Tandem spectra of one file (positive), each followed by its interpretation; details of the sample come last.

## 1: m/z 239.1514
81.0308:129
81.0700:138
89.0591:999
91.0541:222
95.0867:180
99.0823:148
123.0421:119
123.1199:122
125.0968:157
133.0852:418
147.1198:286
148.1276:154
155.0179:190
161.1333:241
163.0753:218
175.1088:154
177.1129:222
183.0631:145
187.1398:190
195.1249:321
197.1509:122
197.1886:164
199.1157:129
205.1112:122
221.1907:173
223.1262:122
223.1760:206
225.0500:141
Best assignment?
By mass alone: 161.1333 C12H17+, 91.0541 C7H7+, 89.0591 C4H9O2+, 81.0700 C6H9+. Commonly read as 91.0541 (benzyl or tropylium), 89.0591 (polyethylene glycol unit), though other structures fit. Observed at 173 s.

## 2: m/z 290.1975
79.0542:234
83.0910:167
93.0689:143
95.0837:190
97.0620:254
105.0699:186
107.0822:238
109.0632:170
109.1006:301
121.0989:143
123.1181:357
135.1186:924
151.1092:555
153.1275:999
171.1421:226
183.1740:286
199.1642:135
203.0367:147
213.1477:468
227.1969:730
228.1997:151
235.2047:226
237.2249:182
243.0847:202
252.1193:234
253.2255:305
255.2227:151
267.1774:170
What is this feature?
By mass alone: 109.1006 C8H13+, 79.0542 C6H7+. Observed at 173 s.

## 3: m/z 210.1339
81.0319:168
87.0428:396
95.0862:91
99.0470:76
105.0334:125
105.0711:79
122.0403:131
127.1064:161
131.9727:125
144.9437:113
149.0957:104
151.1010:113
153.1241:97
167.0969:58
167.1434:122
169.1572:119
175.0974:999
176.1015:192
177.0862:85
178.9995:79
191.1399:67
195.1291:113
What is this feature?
Ion formula C8H20NO5+; adduct and structure open. This scan alone may not settle the call. Observed at 173 s.

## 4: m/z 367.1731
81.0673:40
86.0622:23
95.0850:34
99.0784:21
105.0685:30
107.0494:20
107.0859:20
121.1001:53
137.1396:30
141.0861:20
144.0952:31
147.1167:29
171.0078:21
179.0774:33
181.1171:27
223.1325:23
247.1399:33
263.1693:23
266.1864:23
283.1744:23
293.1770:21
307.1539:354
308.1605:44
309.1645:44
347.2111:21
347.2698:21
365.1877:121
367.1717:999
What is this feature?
Best ion formula, uncertain: C17H28NaO7+. Observed at 174 s.
Annotated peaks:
95.0850 = C7H11+
107.0494 = C7H7O+
107.0859 = C8H11+
121.1001 = C9H13+
147.1167 = C11H15+
223.1325 = C13H19O3+
307.1539 = C17H23O5+
367.1717 = C17H28NaO7+ precursor

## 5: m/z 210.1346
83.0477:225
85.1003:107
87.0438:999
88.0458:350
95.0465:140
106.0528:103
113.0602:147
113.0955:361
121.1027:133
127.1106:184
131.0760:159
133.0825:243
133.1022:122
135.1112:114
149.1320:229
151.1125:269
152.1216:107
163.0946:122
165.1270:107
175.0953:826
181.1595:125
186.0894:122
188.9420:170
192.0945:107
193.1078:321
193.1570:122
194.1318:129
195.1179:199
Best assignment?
Ion formula C8H20NO5+; adduct and structure open. This scan alone may not settle the call. Observed at 174 s.

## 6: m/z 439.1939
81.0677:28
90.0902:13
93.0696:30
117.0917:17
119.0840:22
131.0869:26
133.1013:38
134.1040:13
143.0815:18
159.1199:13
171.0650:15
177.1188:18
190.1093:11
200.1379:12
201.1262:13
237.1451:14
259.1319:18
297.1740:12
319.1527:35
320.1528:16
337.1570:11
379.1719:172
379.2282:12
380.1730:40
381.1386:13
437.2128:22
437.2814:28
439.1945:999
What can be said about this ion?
Best ion formula, uncertain: C20H32NaO9+. Observed at 175 s.
Annotated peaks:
93.0696 = C7H9+
117.0917 = C6H13O2+
133.1013 = C10H13+
171.0650 = C8H11O4+
201.1262 = C14H17O+
237.1451 = C12H22NaO3+
259.1319 = C14H20NaO3+
379.1719 = C18H28NaO7+
439.1945 = C20H32NaO9+ precursor

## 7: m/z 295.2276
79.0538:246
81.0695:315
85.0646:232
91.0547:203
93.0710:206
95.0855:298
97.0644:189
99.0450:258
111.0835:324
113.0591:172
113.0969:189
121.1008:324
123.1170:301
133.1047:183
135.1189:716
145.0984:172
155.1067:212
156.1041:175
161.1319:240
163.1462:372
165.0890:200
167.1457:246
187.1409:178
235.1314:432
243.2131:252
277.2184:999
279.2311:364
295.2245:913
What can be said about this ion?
Ion formula C18H31O3+; adduct and structure open. Observed at 175 s.

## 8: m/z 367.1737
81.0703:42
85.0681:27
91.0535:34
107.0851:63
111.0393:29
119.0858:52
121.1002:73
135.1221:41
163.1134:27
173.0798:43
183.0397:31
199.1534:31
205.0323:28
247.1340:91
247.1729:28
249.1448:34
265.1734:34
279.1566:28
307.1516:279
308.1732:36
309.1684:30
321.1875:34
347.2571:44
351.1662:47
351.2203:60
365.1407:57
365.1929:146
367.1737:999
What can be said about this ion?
Best ion formula, uncertain: C17H28NaO7+. This scan alone may not settle the call. Observed at 175 s.
Annotated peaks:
81.0703 = C6H9+
91.0535 = C7H7+
107.0851 = C8H11+
119.0858 = C9H11+
121.1002 = C9H13+
173.0798 = C8H13O4+
205.0323 = C5H10NaO7+
247.1340 = C15H19O3+
249.1448 = C13H22NaO3+
279.1566 = C14H24NaO4+
307.1516 = C15H24NaO5+
367.1737 = C17H28NaO7+ precursor

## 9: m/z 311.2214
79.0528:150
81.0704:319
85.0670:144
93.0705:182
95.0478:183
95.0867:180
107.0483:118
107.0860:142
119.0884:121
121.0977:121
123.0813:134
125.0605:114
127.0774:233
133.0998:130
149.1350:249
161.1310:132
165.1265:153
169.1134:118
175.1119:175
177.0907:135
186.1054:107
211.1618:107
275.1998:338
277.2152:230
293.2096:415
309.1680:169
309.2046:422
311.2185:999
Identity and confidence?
Precursor loses H2O to 293.2096, 2 H2O to 275.1998. Tentative formulas, best first: C18H31O4+ 0.91. Under C18H31O4+: main product ions: 293.2096 C18H29O3+, 275.1998 C18H27O2+, 165.1265 C11H17O+, 125.0605 C7H9O2+, 123.0813 C8H11O+, 107.0860 C8H11+, 107.0483 C7H7O+, 93.0705 C7H9+, 81.0704 C6H9+. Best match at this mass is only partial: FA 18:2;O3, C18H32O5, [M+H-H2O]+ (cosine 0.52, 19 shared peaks). Observed at 175 s.

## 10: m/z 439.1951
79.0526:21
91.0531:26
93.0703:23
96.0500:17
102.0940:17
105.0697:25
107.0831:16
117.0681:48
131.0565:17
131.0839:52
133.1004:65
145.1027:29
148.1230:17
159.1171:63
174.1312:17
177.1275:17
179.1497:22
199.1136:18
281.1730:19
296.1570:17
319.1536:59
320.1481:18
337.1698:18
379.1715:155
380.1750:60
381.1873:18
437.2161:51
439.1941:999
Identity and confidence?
Best ion formula, uncertain: C20H32NaO9+. This scan alone may not settle the call. Observed at 176 s.
Annotated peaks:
91.0531 = C7H7+
93.0703 = C7H9+
105.0697 = C8H9+
133.1004 = C10H13+
159.1171 = C12H15+
177.1275 = C12H17O+
319.1536 = C18H23O5+
379.1715 = C18H28NaO7+
381.1873 = C18H30NaO7+
439.1941 = C20H32NaO9+ precursor

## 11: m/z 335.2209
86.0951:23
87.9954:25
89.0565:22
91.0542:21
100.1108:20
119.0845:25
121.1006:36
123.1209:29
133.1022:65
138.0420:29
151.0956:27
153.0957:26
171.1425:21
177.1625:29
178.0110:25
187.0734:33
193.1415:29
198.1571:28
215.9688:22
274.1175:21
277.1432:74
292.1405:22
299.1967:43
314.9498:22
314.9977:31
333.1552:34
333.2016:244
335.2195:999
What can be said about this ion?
Best ion formula, uncertain: C20H31O4+. This scan alone may not settle the call. Observed at 176 s.

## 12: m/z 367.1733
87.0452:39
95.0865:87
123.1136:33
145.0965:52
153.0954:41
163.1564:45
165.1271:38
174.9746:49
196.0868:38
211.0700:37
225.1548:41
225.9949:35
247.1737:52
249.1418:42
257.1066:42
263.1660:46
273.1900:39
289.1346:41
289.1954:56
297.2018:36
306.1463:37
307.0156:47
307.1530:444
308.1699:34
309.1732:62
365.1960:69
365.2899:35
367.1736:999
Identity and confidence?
Best ion formula, uncertain: C17H28NaO7+. Observed at 177 s.
Annotated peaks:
95.0865 = C7H11+
165.1271 = C11H17O+
367.1736 = C17H28NaO7+ precursor

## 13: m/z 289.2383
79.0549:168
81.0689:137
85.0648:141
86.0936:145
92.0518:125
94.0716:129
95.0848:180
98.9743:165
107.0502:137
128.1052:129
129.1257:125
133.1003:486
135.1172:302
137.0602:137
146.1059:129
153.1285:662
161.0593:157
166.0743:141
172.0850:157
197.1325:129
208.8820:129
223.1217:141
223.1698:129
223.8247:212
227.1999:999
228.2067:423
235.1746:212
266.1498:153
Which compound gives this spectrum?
Best ion formula, uncertain: C16H33O4+. Observed at 177 s.

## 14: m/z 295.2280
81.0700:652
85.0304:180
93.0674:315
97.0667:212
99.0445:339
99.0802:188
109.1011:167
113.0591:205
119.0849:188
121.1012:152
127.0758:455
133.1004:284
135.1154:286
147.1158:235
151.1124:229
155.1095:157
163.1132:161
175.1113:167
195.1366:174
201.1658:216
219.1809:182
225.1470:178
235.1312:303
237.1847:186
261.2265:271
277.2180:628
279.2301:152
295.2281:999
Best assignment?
Ion formula C18H31O3+; adduct and structure open. Observed at 178 s.

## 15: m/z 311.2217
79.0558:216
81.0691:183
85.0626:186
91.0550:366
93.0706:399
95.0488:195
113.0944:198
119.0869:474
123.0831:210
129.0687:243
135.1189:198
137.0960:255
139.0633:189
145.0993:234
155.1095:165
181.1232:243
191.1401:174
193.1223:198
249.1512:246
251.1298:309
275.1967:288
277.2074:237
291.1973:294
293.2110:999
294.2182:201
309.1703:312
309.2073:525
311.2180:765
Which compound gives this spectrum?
Precursor loses H2O to 293.2110. By mass alone: 93.0706 C7H9+, 91.0550 C7H7+, 81.0691 C6H9+. Commonly read as 91.0550 (benzyl or tropylium), though other structures fit. Observed at 178 s.

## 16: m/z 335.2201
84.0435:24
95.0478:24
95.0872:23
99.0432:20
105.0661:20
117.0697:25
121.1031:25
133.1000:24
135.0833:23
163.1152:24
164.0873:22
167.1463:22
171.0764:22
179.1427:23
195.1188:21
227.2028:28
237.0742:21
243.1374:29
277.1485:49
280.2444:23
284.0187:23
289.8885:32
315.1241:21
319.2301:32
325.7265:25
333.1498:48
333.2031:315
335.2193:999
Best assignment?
Best ion formula, uncertain: C20H31O4+. This scan alone may not settle the call. Observed at 178 s.

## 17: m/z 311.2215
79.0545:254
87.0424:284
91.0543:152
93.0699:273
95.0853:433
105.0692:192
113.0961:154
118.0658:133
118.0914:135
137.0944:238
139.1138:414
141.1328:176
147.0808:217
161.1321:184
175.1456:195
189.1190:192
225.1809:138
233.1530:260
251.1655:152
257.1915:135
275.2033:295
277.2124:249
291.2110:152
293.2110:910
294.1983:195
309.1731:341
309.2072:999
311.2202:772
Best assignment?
Ion formula C18H31O4+; adduct and structure open. Observed at 179 s.

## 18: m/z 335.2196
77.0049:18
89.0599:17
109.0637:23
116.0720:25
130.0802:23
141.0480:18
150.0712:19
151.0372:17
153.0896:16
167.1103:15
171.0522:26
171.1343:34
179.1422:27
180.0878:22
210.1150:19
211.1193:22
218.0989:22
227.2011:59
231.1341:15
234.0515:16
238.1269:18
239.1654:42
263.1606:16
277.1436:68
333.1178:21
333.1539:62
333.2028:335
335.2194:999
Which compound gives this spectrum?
Best ion formula, uncertain: C20H31O4+. This scan alone may not settle the call. Observed at 179 s.

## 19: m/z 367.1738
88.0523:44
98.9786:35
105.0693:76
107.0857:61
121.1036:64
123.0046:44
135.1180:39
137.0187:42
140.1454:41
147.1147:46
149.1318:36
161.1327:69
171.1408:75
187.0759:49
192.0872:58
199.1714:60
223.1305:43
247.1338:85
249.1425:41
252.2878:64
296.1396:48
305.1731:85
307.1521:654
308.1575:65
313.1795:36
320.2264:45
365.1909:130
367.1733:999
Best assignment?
Best ion formula, uncertain: C17H28NaO7+. This scan alone may not settle the call. Observed at 179 s.
Annotated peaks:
105.0693 = C8H9+
107.0857 = C8H11+
123.0046 = C4H4NaO3+
149.1318 = C11H17+
161.1327 = C12H17+
187.0759 = C12H11O2+
223.1305 = C11H20NaO3+
247.1338 = C15H19O3+
305.1731 = C16H26NaO4+
307.1521 = C15H24NaO5+
367.1733 = C17H28NaO7+ precursor

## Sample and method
Instrument: maXis
Study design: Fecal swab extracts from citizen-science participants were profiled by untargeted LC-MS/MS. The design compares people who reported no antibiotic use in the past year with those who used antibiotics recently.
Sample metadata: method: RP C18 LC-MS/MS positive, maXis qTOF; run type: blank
Title: AMG 500 antibiotics 09222016
Repository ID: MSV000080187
